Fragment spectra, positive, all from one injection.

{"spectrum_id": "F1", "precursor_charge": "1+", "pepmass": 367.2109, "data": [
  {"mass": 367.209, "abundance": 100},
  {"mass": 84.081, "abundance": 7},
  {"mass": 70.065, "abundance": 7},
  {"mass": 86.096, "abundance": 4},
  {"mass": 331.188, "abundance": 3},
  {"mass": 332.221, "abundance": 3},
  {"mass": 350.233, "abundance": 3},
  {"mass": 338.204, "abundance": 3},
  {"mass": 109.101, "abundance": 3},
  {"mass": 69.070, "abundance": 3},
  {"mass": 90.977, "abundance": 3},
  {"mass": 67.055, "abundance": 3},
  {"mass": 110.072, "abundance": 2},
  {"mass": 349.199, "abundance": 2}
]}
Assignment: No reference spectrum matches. Formula: undetermined. Mass differences fit H2O to 349.199, 2 H2O to 331.188. Small ions: 109.101 C8H13+, 86.096 C5H12N+, 84.081 C5H10N+, 70.065 C4H8N+, 69.070 C5H9+, 67.055 C5H7+. Commonly read as 86.096 (leucine or isoleucine immonium), 84.081 (lysine or pipecolate immonium), 70.065 (proline immonium), though other structures fit. Retention 2.7 min.

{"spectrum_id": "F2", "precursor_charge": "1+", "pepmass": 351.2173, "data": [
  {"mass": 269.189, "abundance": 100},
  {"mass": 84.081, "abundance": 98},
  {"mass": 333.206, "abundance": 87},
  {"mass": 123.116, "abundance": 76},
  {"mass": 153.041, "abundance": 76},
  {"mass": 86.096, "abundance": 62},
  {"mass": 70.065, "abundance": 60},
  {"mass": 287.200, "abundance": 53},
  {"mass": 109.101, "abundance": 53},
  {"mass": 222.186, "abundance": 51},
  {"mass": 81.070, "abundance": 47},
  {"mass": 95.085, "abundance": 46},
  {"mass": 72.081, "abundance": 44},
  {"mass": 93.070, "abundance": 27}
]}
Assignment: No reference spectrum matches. Candidate ion formulas, none certain: C21H27N4O+, score 0.62. The first would be C21H26N4O as [M+H]+. Assuming C21H27N4O+: fragment formulas: 333.206 C21H25N4+, 123.116 C9H15+, 109.101 C8H13+, 95.085 C7H11+, 93.070 C7H9+, 86.096 C5H12N+, 84.081 C5H10N+, 81.070 C6H9+, 72.081 C4H10N+, 70.065 C4H8N+. Mass differences fit H2O to 333.206. Retention 2.7 min.

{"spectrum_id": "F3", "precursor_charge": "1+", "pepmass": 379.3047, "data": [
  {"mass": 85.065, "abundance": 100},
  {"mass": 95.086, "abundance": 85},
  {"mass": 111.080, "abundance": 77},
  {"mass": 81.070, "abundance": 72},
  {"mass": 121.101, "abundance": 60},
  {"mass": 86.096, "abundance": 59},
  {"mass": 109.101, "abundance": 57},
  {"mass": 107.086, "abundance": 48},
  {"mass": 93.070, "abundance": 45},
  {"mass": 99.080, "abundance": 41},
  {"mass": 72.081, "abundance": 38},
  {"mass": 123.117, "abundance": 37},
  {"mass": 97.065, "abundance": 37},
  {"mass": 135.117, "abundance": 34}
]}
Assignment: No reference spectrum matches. Formula: undetermined. Small ions: 135.117 C10H15+, 123.117 C9H15+, 121.101 C9H13+, 109.101 C8H13+, 107.086 C8H11+, 95.086 C7H11+, 93.070 C7H9+, 86.096 C5H12N+, 81.070 C6H9+, 72.081 C4H10N+. Commonly read as 86.096 (leucine or isoleucine immonium), though other structures fit. Retention 2.7 min.

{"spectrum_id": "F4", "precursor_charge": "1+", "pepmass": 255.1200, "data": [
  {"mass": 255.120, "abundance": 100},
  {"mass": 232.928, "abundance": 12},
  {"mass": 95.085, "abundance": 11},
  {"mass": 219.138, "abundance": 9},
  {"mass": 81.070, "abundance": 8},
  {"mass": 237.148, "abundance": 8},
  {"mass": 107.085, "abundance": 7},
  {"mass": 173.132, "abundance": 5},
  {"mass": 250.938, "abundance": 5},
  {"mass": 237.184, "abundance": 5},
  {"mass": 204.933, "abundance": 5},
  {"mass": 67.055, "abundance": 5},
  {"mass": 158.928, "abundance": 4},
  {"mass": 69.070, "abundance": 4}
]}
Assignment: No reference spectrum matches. Formula: undetermined. Small ions: 95.085 C7H11+, 81.070 C6H9+, 69.070 C5H9+, 67.055 C5H7+. Retention 2.7 min.

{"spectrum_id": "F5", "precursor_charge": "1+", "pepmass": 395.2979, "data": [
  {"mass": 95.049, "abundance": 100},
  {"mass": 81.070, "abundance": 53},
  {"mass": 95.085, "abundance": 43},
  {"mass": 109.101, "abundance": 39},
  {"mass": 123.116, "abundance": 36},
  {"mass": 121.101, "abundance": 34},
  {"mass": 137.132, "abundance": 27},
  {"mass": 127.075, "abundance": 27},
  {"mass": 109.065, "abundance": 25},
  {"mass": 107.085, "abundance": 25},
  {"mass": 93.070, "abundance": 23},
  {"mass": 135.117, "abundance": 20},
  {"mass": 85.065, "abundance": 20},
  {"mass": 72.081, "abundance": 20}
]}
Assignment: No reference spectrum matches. Formula: undetermined. Small ions: 137.132 C10H17+, 135.117 C10H15+, 123.116 C9H15+, 121.101 C9H13+, 109.101 C8H13+, 107.085 C8H11+, 95.085 C7H11+, 93.070 C7H9+, 81.070 C6H9+, 72.081 C4H10N+. Retention 2.7 min.

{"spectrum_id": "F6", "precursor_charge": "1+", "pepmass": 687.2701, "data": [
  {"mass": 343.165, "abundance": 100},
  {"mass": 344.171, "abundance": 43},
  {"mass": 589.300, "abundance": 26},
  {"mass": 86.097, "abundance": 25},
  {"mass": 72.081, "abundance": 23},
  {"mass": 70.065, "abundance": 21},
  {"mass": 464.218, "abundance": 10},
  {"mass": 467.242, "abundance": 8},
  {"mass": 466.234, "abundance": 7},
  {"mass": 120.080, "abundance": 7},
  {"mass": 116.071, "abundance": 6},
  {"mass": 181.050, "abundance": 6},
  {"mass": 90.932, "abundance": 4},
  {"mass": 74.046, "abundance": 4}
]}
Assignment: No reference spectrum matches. Formula: undetermined. Small ions: 120.080 C8H10N+, 116.071 C5H10NO2+, 86.097 C5H12N+, 72.081 C4H10N+, 70.065 C4H8N+. Commonly read as 86.097 (leucine or isoleucine immonium), 70.065 (proline immonium), though other structures fit. Retention 2.7 min.

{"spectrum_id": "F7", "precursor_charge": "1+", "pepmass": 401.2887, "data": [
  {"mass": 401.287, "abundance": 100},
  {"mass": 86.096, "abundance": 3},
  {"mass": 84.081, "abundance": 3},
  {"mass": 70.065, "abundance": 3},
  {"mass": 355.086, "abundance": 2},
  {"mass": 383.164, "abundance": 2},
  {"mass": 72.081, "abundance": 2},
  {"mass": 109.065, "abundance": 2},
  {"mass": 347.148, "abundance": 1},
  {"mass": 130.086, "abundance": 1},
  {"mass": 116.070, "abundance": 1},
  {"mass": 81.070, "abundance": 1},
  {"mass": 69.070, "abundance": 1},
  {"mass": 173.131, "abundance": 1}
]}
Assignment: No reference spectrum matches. Formula: undetermined. Small ions: 116.070 C5H10NO2+, 86.096 C5H12N+, 84.081 C5H10N+, 81.070 C6H9+, 72.081 C4H10N+, 70.065 C4H8N+, 69.070 C5H9+. Commonly read as 86.096 (leucine or isoleucine immonium), 84.081 (lysine or pipecolate immonium), 70.065 (proline immonium), though other structures fit. Retention 2.7 min.

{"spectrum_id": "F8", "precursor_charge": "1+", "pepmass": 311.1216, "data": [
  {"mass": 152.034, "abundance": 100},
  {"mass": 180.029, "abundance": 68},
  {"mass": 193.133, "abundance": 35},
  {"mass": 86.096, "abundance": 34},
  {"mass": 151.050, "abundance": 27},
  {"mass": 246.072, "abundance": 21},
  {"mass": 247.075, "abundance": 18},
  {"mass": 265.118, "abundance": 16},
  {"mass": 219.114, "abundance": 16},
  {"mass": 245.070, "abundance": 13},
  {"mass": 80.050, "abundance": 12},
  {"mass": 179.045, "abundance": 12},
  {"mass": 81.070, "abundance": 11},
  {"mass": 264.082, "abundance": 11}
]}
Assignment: Ion C14H19N2O6+, likely [M+H]+ of C14H18N2O6; structure open. A better scan would help confirm this. Confidence 0.76. Retention 2.7 min.
Peaks:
- 80.050 C5H6N+
- 81.070 C6H9+
- 86.096 C5H12N+
- 151.050 C7H7N2O2+
- 152.034 C7H6NO3+
- 179.045 C8H7N2O3+
- 180.029 C8H6NO4+
- 193.133 C11H17N2O+
- 219.114 C12H15N2O2+
- 265.118 C13H17N2O4+

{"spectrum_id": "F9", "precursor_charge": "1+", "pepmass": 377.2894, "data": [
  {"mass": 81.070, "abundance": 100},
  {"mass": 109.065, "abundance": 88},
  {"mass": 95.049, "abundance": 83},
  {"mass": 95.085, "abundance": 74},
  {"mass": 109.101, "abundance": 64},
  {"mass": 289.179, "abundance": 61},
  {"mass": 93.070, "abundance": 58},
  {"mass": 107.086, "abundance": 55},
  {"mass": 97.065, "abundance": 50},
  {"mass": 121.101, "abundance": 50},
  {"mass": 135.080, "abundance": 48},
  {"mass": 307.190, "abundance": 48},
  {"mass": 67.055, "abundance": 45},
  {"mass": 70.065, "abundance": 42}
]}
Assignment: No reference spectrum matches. Formula: undetermined. Small ions: 121.101 C9H13+, 109.101 C8H13+, 107.086 C8H11+, 95.085 C7H11+, 93.070 C7H9+, 81.070 C6H9+, 70.065 C4H8N+, 67.055 C5H7+. Commonly read as 70.065 (proline immonium), though other structures fit. Retention 2.7 min.

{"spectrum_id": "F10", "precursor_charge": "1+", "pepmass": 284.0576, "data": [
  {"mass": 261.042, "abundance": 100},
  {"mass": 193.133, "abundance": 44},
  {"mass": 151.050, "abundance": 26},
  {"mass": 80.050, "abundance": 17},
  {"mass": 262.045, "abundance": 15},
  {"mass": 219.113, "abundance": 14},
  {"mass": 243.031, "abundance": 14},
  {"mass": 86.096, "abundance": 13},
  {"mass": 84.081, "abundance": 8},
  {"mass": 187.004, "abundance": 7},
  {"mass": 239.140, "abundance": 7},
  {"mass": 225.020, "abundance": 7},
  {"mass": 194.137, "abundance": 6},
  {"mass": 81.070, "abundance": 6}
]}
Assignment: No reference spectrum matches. Formula: undetermined. Small ions: 84.081 C5H10N+, 81.070 C6H9+, 80.050 C5H6N+. Retention 2.8 min.

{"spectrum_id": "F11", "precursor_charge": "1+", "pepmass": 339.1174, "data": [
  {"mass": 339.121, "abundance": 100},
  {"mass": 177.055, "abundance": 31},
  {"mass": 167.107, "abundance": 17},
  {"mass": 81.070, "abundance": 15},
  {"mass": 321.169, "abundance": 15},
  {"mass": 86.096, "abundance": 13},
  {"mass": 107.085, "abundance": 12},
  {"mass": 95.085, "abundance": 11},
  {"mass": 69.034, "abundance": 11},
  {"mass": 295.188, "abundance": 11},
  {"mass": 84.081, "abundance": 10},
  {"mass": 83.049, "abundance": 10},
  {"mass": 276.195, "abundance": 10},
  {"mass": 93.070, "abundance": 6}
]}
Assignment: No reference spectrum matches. Candidate ion formulas, none certain: C15H19N2O7+, score 0.09. Small ions: 107.085 C8H11+, 95.085 C7H11+, 93.070 C7H9+, 86.096 C5H12N+, 84.081 C5H10N+, 81.070 C6H9+. Commonly read as 86.096 (leucine or isoleucine immonium), 84.081 (lysine or pipecolate immonium), though other structures fit. Retention 2.8 min.

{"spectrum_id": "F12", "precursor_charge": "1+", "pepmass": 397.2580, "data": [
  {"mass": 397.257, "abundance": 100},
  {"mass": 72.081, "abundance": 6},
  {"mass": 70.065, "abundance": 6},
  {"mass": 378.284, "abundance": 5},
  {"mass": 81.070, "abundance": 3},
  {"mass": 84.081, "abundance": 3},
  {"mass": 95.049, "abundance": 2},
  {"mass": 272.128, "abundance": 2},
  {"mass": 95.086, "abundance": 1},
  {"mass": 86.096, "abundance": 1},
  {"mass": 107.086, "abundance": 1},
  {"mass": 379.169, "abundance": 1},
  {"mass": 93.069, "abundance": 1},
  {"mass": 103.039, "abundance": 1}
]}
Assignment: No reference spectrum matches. Formula: undetermined. Small ions: 107.086 C8H11+, 103.039 C4H7O3+, 95.086 C7H11+, 93.069 C7H9+, 86.096 C5H12N+, 84.081 C5H10N+, 81.070 C6H9+, 72.081 C4H10N+, 70.065 C4H8N+. Commonly read as 86.096 (leucine or isoleucine immonium), 84.081 (lysine or pipecolate immonium), 70.065 (proline immonium), though other structures fit. Retention 2.8 min.

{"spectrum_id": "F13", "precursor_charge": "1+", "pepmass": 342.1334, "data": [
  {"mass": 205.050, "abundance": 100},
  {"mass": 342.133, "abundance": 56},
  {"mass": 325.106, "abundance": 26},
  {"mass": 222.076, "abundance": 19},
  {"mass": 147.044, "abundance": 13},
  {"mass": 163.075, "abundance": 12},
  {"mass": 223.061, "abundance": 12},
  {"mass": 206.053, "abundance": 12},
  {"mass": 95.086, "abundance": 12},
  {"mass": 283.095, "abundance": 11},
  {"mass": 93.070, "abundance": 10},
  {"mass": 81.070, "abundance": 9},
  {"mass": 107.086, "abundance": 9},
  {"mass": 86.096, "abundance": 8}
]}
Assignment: Tentatively O=C1CC(c2ccc(O)cc2)Oc2cc(O)c(C3CCCN3)c(O)c21 (C19H19NO5, [M+H]+). Confidence 0.56. Retention 2.8 min.
Peaks:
- 81.070 C6H9+
- 86.096 C5H12N+
- 93.070 C7H9+
- 95.086 C7H11+
- 107.086 C8H11+
- 147.044 C9H7O2+
- 163.075 C10H11O2+
- 205.050 C11H9O4+
- 222.076 C11H12NO4+
- 223.061 C11H11O5+
- 283.095 C17H15O4+
- 325.106 C19H17O5+
- 342.133 C19H20NO5+ precursor
Chance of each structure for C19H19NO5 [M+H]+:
- O=C1CC(c2ccc(O)cc2)Oc2cc(O)c(C3CCCN3)c(O)c21 (56%)
- not listed (44%)

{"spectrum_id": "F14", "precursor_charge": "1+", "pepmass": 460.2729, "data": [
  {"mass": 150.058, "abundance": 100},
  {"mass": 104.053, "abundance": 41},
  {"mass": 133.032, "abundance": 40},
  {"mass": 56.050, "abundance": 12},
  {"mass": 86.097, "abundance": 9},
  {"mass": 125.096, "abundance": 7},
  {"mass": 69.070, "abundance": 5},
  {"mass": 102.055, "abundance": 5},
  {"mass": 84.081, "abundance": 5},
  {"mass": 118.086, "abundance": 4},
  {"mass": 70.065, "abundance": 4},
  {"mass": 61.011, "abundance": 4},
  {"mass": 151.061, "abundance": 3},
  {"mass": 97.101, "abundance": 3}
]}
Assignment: Tentative composition C23H42NO6S+. Confidence 0.76. Retention 2.8 min.
Peaks:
- 56.050 C3H6N+
- 69.070 C5H9+
- 70.065 C4H8N+
- 84.081 C5H10N+
- 86.097 C5H12N+
- 102.055 C4H8NO2+
- 104.053 C4H10NS+
- 118.086 C5H12NO2+
- 125.096 C8H13O+
- 133.032 C5H9O2S+
- 150.058 C5H12NO2S+

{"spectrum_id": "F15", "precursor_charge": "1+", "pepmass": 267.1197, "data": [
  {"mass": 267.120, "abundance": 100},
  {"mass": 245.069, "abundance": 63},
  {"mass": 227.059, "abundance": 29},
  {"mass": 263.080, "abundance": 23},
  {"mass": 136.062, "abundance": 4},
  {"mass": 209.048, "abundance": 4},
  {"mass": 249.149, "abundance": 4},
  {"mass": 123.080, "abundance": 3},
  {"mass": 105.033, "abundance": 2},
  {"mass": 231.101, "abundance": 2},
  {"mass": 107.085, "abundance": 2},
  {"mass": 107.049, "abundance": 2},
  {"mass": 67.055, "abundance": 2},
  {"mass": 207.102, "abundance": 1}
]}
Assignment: Tentative composition C12H20NaO5+. Another ion of the same compound would help confirm this. Some main peaks are unassigned, so the spectrum may be mixed. Retention 2.8 min.

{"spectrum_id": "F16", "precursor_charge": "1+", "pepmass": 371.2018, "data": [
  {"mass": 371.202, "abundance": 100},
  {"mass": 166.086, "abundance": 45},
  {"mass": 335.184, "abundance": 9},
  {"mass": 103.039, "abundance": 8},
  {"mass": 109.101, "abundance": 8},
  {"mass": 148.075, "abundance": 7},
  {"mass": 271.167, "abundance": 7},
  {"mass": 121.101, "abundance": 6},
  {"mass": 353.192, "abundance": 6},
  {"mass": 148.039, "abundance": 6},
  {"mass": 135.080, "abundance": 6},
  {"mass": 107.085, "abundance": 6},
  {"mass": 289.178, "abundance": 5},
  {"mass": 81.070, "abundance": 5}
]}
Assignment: Tentative composition C17H32NaO7+. A better scan would help confirm this. Confidence 0.74. Retention 2.8 min.
Peaks:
- 81.070 C6H9+
- 103.039 C4H7O3+
- 107.085 C8H11+
- 109.101 C8H13+
- 121.101 C9H13+
- 135.080 C9H11O+
- 353.192 C17H30NaO6+
- 371.202 C17H32NaO7+ precursor

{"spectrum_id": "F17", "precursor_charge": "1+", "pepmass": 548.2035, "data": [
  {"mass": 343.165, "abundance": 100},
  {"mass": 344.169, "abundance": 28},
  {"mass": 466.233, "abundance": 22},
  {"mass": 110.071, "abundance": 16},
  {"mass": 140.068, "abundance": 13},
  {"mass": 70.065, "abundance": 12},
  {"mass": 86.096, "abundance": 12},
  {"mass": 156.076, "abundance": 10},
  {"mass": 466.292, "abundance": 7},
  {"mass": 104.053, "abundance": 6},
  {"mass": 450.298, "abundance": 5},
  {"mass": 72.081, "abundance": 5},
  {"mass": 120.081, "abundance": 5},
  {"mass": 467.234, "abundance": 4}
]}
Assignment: Ion C29H30N3O8+, likely [M+H]+ of C29H29N3O8; structure open. A better scan would help confirm this. Confidence 0.76. Retention 2.8 min.
Peaks:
- 70.065 C4H8N+
- 72.081 C4H10N+
- 86.096 C5H12N+
- 110.071 C5H8N3+
- 120.081 C8H10N+
- 156.076 C6H10N3O2+
- 343.165 C19H23N2O4+
Chance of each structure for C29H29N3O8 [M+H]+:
- CC(=O)NC1Cc2cccc(c2)Oc2cc(ccc2O)CC(C(=O)O)NC(=O)C(Cc2ccc(O)cc2)NC1=O (26%)
- CC(=O)NC1Cc2ccc(cc2)Oc2cc(ccc2O)CC(C(=O)O)N=C(O)C(Cc2ccc(O)cc2)N=C1O (14%)
- not listed (60%)

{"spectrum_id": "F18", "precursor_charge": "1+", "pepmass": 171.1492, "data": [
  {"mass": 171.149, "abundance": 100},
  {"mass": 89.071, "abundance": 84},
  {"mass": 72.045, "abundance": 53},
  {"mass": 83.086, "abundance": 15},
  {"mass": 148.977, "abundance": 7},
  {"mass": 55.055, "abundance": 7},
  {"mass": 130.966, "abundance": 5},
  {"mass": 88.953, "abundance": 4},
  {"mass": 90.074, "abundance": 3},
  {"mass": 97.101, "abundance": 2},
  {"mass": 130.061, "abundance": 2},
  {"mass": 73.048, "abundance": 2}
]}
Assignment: Ion C9H19N2O+, likely [M+H]+ of C9H18N2O; structure open. Confidence 0.89. Retention 2.8 min.
Peaks:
- 55.055 C4H7+
- 72.045 C3H6NO+
- 83.086 C6H11+
- 89.071 C3H9N2O+
- 171.149 C9H19N2O+ precursor
Chance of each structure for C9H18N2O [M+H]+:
- 3-Cyclohexyl-1,1-dimethylurea, CN(C)C(=O)NC1CCCCC1 (28%)
- not listed (72%)

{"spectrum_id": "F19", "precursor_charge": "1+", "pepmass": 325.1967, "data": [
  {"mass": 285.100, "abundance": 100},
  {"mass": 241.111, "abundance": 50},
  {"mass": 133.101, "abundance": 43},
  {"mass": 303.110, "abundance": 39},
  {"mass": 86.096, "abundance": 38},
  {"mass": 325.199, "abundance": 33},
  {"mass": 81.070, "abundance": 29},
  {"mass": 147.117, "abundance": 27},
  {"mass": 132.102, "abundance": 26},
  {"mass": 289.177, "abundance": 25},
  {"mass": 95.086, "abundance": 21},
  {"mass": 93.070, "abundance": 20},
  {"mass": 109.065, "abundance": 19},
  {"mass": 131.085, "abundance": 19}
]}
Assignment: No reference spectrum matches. Formula: undetermined. Mass differences fit 2 H2O to 289.177. Small ions: 147.117 C11H15+, 133.101 C10H13+, 131.085 C10H11+, 95.086 C7H11+, 93.070 C7H9+, 86.096 C5H12N+, 81.070 C6H9+. Commonly read as 86.096 (leucine or isoleucine immonium), though other structures fit. Retention 2.8 min.

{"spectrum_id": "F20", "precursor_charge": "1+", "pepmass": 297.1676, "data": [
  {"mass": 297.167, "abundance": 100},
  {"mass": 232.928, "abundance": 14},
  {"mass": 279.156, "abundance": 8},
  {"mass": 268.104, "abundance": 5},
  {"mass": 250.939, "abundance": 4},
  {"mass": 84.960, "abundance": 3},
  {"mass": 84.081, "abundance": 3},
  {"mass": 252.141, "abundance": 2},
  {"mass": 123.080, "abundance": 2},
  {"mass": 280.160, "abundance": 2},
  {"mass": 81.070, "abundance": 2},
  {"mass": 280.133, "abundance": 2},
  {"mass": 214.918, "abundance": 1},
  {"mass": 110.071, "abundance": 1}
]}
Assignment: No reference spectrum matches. Formula: undetermined. Mass differences fit H2O to 279.156. Small ions: 84.081 C5H10N+, 81.070 C6H9+. Commonly read as 84.081 (lysine or pipecolate immonium), though other structures fit. Retention 2.8 min.

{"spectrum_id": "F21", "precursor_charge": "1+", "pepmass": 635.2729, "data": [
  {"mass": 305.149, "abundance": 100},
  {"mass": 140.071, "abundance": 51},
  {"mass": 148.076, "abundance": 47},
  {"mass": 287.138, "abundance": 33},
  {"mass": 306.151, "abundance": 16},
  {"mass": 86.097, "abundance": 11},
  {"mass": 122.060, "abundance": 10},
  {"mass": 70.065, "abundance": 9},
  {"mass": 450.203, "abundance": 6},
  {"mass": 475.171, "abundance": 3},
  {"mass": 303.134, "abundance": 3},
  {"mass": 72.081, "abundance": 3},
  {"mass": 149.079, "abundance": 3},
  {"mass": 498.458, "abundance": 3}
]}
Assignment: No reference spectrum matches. Formula: undetermined. Small ions: 86.097 C5H12N+, 70.065 C4H8N+. Retention 2.9 min.

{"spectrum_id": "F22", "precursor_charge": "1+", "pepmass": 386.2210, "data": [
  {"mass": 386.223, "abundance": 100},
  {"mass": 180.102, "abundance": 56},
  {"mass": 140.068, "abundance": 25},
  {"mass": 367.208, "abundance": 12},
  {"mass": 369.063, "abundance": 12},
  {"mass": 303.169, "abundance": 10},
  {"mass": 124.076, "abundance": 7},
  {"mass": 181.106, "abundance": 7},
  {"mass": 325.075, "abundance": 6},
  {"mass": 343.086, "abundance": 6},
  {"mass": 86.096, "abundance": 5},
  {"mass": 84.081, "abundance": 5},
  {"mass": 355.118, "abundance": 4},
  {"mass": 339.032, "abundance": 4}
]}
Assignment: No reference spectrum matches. Formula: undetermined. Small ions: 86.096 C5H12N+, 84.081 C5H10N+. Retention 2.9 min.

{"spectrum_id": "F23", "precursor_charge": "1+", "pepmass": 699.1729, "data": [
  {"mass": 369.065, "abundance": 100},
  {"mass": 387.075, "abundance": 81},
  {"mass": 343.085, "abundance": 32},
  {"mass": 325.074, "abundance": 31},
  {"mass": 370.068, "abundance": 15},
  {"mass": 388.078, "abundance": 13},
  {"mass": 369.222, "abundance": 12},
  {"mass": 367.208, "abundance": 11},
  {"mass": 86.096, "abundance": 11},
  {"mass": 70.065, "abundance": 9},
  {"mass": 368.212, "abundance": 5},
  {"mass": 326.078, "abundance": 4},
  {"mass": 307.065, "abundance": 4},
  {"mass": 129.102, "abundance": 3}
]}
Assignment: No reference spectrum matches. Candidate ion formulas, none certain: C38H32KN2O9+, score 0.10. Small ions: 86.096 C5H12N+, 70.065 C4H8N+. Retention 2.9 min.

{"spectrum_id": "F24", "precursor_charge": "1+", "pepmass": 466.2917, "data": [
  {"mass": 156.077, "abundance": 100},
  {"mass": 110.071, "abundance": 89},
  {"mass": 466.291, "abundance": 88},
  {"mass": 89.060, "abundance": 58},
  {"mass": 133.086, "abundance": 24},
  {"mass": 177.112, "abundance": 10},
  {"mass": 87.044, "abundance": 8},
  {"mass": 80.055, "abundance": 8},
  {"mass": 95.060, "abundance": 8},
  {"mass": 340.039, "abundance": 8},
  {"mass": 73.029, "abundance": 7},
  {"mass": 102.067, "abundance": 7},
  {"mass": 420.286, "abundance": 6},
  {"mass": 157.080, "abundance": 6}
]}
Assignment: Tentative composition C24H40N3O6+. Confidence 0.53. Retention 2.9 min.
Peaks:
- 73.029 C3H5O2+
- 87.044 C4H7O2+
- 95.060 C5H7N2+
- 110.071 C5H8N3+
- 156.077 C6H10N3O2+
- 420.286 C23H38N3O4+
- 466.291 C24H40N3O6+ precursor

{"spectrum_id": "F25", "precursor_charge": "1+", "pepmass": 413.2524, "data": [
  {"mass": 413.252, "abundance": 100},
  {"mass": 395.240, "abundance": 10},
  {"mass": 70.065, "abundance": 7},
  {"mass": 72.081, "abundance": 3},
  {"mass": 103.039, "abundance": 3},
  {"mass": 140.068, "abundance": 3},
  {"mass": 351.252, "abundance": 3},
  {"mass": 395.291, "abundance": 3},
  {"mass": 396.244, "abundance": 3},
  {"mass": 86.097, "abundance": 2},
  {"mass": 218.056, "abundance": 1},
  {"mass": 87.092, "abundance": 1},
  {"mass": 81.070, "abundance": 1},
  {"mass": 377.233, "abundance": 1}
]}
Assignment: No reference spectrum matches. Candidate ion formulas, none certain: C21H34N4NaO3+, score 0.09. Mass differences fit H2O to 395.240, 2 H2O to 377.233. Small ions: 103.039 C4H7O3+, 87.092 C4H11N2+, 86.097 C5H12N+, 81.070 C6H9+, 72.081 C4H10N+, 70.065 C4H8N+. Commonly read as 86.097 (leucine or isoleucine immonium), 70.065 (proline immonium), though other structures fit. Retention 2.9 min.

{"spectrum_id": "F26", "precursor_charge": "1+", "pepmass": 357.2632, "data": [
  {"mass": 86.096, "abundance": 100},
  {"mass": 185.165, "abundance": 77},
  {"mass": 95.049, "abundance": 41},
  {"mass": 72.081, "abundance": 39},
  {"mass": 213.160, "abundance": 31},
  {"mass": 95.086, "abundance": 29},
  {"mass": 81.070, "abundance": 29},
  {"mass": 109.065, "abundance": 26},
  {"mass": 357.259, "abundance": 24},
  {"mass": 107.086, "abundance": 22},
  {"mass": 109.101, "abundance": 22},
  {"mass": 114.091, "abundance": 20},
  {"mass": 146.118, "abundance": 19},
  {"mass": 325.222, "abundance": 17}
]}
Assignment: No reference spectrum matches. Formula: undetermined. Small ions: 109.101 C8H13+, 107.086 C8H11+, 95.086 C7H11+, 86.096 C5H12N+, 81.070 C6H9+, 72.081 C4H10N+. Commonly read as 86.096 (leucine or isoleucine immonium), though other structures fit. Retention 2.9 min.

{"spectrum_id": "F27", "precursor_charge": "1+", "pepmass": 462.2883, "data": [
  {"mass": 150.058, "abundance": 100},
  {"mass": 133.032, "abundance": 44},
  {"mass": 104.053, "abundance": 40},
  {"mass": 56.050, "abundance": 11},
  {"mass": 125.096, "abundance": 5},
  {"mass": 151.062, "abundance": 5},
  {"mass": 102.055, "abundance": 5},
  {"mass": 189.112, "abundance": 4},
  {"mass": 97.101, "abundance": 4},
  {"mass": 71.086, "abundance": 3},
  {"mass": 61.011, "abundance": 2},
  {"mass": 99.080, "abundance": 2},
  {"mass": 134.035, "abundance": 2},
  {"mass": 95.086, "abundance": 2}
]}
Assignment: Tentative composition C23H44NO6S+. Confidence 0.72. Retention 2.9 min.
Peaks:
- 56.050 C3H6N+
- 97.101 C7H13+
- 102.055 C4H8NO2+
- 104.053 C4H10NS+
- 125.096 C8H13O+
- 133.032 C5H9O2S+
- 150.058 C5H12NO2S+
- 189.112 C9H17O4+

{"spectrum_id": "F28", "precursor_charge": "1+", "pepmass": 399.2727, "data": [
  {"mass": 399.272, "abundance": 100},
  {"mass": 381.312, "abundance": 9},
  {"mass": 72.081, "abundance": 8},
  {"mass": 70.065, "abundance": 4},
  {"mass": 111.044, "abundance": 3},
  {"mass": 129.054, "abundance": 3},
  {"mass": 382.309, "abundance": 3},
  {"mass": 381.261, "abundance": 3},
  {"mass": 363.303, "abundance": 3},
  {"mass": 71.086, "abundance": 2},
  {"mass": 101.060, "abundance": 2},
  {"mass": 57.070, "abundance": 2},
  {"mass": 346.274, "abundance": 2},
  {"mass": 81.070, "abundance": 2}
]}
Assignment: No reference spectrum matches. Formula: undetermined. Mass differences fit H2O to 381.261. Small ions: 81.070 C6H9+, 72.081 C4H10N+, 71.086 C5H11+, 70.065 C4H8N+, 57.070 C4H9+. Commonly read as 70.065 (proline immonium), though other structures fit. Retention 2.9 min.

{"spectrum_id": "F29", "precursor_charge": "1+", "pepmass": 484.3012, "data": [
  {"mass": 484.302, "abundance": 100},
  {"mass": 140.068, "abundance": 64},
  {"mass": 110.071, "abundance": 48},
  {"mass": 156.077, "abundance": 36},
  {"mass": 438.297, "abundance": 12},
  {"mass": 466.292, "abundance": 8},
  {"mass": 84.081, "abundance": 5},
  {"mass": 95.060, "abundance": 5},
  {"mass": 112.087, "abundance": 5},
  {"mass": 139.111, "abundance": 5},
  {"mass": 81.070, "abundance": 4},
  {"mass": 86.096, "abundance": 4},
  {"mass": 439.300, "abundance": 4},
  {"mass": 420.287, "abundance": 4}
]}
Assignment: Ion C24H42N3O7+, likely [M+H]+ of C24H41N3O7; structure open. A better scan would help confirm this. Confidence 0.70. Retention 3.0 min.
Peaks:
- 81.070 C6H9+
- 84.081 C5H10N+
- 86.096 C5H12N+
- 95.060 C5H7N2+
- 110.071 C5H8N3+
- 112.087 C5H10N3+
- 139.111 C9H15O+
- 156.077 C6H10N3O2+
- 420.287 C23H38N3O4+
- 438.297 C23H40N3O5+
- 466.292 C24H40N3O6+
- 484.302 C24H42N3O7+ precursor

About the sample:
Sample origin: Mus musculus
Instrument: Q Exactive
Material: feces
Strain: C57BL/6N
Method: C18 UHPLC, Q Exactive, positive mode
Dataset: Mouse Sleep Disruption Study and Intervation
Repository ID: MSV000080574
